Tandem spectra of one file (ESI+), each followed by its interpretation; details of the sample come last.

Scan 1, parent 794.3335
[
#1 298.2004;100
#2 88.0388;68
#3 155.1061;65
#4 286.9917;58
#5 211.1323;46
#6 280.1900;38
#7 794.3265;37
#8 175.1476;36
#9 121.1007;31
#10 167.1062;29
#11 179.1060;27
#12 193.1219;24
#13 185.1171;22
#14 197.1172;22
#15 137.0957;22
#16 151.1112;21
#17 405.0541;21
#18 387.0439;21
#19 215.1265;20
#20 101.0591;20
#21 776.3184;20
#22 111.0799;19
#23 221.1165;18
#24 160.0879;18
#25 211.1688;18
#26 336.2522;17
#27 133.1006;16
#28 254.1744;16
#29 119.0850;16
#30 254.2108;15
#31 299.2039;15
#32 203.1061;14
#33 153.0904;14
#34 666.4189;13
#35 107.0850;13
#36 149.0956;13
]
Small ions: 167.1062 C10H15O2+, 155.1061 C9H15O2+, 153.0904 C9H13O2+, 151.1112 C10H15O+, 149.0956 C10H13O+, 137.0957 C9H13O+, 133.1006 C10H13+, 121.1007 C9H13+, 119.0850 C9H11+, 111.0799 C7H11O+, 107.0850 C8H11+, 101.0591 C5H9O2+, 88.0388 C3H6NO2+. Retention time: 8.0 min.

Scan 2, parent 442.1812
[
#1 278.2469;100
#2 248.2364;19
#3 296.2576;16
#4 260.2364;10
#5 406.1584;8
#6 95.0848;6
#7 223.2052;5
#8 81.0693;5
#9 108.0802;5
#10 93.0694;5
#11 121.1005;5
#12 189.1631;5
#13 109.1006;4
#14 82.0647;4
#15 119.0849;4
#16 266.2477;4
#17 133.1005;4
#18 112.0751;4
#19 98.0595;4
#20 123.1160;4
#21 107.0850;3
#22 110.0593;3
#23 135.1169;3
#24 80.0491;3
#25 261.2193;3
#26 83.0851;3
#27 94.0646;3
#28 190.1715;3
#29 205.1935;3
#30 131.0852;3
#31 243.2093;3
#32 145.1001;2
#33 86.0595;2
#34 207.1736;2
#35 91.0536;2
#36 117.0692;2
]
Small ions: 95.0848 C7H11+, 81.0693 C6H9+. Retention time: 7.7 min.

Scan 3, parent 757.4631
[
#1 757.4614;100 [precursor]
#2 697.4407;18 [C40H61N2O8+ loss of C2H4O2]
#3 739.4516;7 [C42H63N2O9+ loss of H2O]
#4 698.4429;7
#5 502.3372;6 [C29H46N2O5+•]
#6 740.4367;4
#7 484.3211;4
#8 679.4209;4
#9 680.4247;3 [C41H60O8+•]
#10 661.4088;2 [C41H57O7+ loss of CH8N2O3]
#11 333.1982;1
#12 189.8758;1
#13 527.0607;1
#14 223.0646;1
#15 652.5023;1
#16 204.2405;1
#17 184.1766;1
#18 256.0165;1
#19 320.1983;1
#20 223.8185;1
#21 73.9900;1
#22 59.0386;1
#23 105.9534;1
#24 694.4227;1
#25 184.0720;1
#26 81.0699;1 [C6H9+]
#27 50.0701;1
]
Best ion formula, uncertain: C42H65N2O10+. A better scan would help confirm this. Confidence 0.83. Retention time: 7.3 min.

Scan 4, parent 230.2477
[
#1 230.2473;100 [precursor]
#2 212.2372;2 [C14H30N+ loss of H2O]
#3 215.0847;1
]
Likely formula C14H31NO ([M+H]+, ion C14H32NO+). A better scan would help confirm this. Confidence 0.80. Retention time: 7.4 min.
Ranked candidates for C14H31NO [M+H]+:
- 14-aminotetradecan-1-ol, NCCCCCCCCCCCCCCO 0.25
- 12-(dimethylamino)dodecan-6-ol, CCCCCC(O)CCCCCCN(C)C 0.10
- something else 0.65

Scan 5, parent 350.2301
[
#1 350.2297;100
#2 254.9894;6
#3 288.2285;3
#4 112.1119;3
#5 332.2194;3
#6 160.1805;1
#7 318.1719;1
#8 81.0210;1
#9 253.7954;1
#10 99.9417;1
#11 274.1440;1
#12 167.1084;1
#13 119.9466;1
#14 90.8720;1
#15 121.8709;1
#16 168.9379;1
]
The ion is C18H33NNaO4+. A better scan would help confirm this. Retention time: 7.9 min.

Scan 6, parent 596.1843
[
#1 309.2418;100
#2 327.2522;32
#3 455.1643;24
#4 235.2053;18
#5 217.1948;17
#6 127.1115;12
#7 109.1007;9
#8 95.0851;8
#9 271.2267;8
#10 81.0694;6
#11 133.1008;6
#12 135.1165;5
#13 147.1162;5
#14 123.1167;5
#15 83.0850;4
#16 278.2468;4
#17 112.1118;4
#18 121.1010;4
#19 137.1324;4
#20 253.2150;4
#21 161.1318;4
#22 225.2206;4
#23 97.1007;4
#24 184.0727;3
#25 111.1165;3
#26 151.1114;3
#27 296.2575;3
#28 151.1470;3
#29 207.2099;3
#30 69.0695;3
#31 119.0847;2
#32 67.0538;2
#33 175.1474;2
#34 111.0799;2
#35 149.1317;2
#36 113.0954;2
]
Precursor loses C2H8NO4P to 455.1643. Small ions: 147.1162 C11H15+, 135.1165 C10H15+, 133.1008 C10H13+, 127.1115 C8H15O+, 109.1007 C8H13+, 95.0851 C7H11+, 81.0694 C6H9+. Retention time: 8.0 min.

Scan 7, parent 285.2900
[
#1 240.2317;100 [C15H30NO+ loss of C2H7N]
#2 285.2894;95 [precursor]
#3 267.1741;1
#4 267.1371;1
#5 225.1270;1
#6 239.1420;1
#7 257.1529;1
]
Tentatively N-[3-(Dimethylamino)propyl]dodecanamide, CCCCCCCCCCCC(=O)NCCCN(C)C or a related isomer (C17H36N2O, [M+H]+). Likely class: Fatty Acyls. Confidence 0.66. Retention time: 7.4 min.
Ranked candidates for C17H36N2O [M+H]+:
- N-[3-(Dimethylamino)propyl]dodecanamide, CCCCCCCCCCCC(=O)NCCCN(C)C 0.66
- something else 0.34

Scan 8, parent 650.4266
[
#1 650.4236;100 [precursor]
#2 70.0284;10 [C3H4NO+]
#3 632.4146;10 [C36H58NO8+ loss of H2O]
#4 155.1063;7 [C9H15O2+]
#5 121.1007;5 [C9H13+]
#6 175.1470;5 [C13H19+]
#7 211.1328;5 [C12H19O3+]
#8 280.1905;4 [C16H26NO3+]
#9 257.1368;4 [C13H21O5+]
#10 167.1067;3 [C10H15O2+]
#11 211.1679;3 [C13H23O2+]
#12 137.0951;3 [C9H13O+]
#13 298.2001;3 [C16H28NO4+]
#14 135.1170;3 [C10H15+]
#15 111.0800;3 [C7H11O+]
#16 633.4080;2
#17 185.1164;2 [C10H17O3+]
#18 135.0794;2 [C9H11O+]
#19 133.1003;2 [C10H13+]
#20 221.1164;2 [C13H17O3+]
#21 151.1110;2 [C10H15O+]
#22 326.1563;2
#23 614.3965;2
#24 509.3551;2
#25 317.2094;2 [C20H29O3+]
#26 197.1163;2 [C11H17O3+]
#27 145.1002;2 [C11H13+]
#28 149.0954;2 [C10H13O+]
#29 201.1266;2 [C14H17O+]
#30 299.1990;2 [C20H27O2+]
#31 238.1790;2 [C14H24NO2+]
#32 239.1260;2 [C13H19O4+]
#33 107.0849;2 [C8H11+]
#34 163.1106;1 [C11H15O+]
#35 125.0952;1 [C8H13O+]
#36 193.1209;1 [C12H17O2+]
]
Best ion formula, uncertain: C36H60NO9+. Confidence 0.61. Retention time: 7.4 min.

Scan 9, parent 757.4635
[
#1 757.4605;100 [precursor]
#2 725.4342;43 [C41H61N2O9+ loss of CH4O]
#3 707.4225;30 [C41H59N2O8+ loss of CH6O2]
#4 726.4363;19
#5 739.4532;14
#6 708.4230;11
#7 405.2709;10
#8 184.0724;10 [C9H12O4+•]
#9 689.4119;9 [C41H57N2O7+ loss of CH8O3]
#10 740.4456;8
#11 387.2631;6 [C23H35N2O3+]
#12 690.4098;3
#13 671.3856;3 [C37H55N2O9+ loss of C5H10O]
#14 248.1999;2 [C16H26NO+]
#15 738.4404;2
#16 357.2510;2
#17 104.1068;2 [C5H14NO+]
#18 722.4231;2 [C42H60NO9+ loss of H2O + NH3]
#19 318.6703;2
#20 363.2616;2
#21 98.0964;2
#22 309.0752;2
#23 245.7320;1
#24 672.4023;1
#25 474.3118;1
#26 159.1154;1
#27 211.2328;1
#28 495.5624;1
#29 287.8486;1
#30 360.2090;1
#31 289.0070;1
]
Best ion formula, uncertain: C42H65N2O10+. A better scan would help confirm this. Confidence 0.80. Retention time: 7.8 min.

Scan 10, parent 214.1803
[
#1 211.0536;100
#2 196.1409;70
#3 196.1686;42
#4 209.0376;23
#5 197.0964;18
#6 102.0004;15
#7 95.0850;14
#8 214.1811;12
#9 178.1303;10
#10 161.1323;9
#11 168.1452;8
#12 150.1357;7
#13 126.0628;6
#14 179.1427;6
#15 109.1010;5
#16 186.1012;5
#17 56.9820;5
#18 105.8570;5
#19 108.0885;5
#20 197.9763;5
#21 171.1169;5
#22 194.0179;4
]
The ion is C12H24NO2+. A better scan would help confirm this. Retention time: 7.6 min.

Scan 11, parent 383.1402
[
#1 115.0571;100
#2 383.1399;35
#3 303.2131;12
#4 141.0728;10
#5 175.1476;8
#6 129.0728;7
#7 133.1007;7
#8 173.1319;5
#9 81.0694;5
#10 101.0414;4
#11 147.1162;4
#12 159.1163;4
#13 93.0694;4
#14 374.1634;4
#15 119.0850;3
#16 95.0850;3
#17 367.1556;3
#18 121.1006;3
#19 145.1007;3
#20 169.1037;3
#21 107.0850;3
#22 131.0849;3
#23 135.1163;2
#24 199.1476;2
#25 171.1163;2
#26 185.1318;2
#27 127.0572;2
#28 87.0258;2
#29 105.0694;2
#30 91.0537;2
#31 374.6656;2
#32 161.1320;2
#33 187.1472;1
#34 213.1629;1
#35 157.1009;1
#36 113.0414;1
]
Small ions: 173.1319 C13H17+, 133.1007 C10H13+. Retention time: 7.2 min.

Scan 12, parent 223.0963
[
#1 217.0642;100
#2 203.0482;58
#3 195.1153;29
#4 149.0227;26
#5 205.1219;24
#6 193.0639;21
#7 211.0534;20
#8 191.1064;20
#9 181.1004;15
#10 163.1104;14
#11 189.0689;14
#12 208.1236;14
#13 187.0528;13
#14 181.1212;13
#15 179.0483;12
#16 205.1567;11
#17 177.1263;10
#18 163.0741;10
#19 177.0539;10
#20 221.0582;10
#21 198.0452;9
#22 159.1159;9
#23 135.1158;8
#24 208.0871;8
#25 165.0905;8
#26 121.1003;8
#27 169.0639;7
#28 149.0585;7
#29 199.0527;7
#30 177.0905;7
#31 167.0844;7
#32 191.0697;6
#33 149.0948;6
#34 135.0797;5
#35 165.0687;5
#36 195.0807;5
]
The ion is C12H15O4+. A better scan would help confirm this. Retention time: 7.8 min.

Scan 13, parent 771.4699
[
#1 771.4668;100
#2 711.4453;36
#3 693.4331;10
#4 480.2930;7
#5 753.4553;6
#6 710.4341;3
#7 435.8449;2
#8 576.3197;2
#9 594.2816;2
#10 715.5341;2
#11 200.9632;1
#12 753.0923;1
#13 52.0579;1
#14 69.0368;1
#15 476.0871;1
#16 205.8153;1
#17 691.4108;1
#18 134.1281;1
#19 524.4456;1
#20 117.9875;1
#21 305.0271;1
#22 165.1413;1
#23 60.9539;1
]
Precursor loses H2O to 753.4553, C2H4O2 to 711.4453. Retention time: 7.6 min.

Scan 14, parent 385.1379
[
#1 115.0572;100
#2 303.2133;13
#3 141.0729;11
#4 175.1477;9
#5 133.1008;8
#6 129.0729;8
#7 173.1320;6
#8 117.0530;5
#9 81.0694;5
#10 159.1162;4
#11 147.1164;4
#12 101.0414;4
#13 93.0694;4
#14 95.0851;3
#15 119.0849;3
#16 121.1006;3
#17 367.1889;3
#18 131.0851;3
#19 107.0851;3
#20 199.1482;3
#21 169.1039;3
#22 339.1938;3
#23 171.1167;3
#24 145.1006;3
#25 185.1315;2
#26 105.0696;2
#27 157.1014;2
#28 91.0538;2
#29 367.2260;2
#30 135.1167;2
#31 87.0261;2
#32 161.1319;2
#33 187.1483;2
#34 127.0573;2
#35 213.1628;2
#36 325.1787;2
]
Small ions: 173.1320 C13H17+, 133.1008 C10H13+. Tentative formulas, best first: C21H22FN2O2S+ (score 0.22, explains 86%). Retention time: 7.3 min.

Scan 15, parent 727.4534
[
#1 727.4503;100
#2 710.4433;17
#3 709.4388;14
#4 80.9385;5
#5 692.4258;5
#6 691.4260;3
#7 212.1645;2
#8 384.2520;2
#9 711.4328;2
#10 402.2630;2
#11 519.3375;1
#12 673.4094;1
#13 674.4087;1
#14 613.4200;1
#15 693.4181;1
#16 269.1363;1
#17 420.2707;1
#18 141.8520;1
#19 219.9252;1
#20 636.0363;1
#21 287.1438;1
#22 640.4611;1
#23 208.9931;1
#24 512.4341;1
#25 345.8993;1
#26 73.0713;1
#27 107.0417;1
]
Best ion formula, uncertain: C41H63N2O9+. A better scan would help confirm this. Retention time: 7.5 min.

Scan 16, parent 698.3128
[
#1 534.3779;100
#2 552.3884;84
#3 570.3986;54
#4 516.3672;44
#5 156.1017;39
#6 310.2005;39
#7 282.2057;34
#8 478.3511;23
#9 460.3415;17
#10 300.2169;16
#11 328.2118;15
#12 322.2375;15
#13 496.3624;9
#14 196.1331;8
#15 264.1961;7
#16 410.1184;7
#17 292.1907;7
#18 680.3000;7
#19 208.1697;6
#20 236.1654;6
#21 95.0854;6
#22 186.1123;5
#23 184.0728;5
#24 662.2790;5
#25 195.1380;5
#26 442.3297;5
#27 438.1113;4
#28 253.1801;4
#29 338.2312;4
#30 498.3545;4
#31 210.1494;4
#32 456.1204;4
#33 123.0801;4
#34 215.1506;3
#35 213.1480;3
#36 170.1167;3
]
Small ions: 156.1017 C8H14NO2+, 95.0854 C7H11+. Retention time: 7.7 min.

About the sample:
Source given for the study: environmental samples
Instrument: LTQ Orbitrap Elite
Material: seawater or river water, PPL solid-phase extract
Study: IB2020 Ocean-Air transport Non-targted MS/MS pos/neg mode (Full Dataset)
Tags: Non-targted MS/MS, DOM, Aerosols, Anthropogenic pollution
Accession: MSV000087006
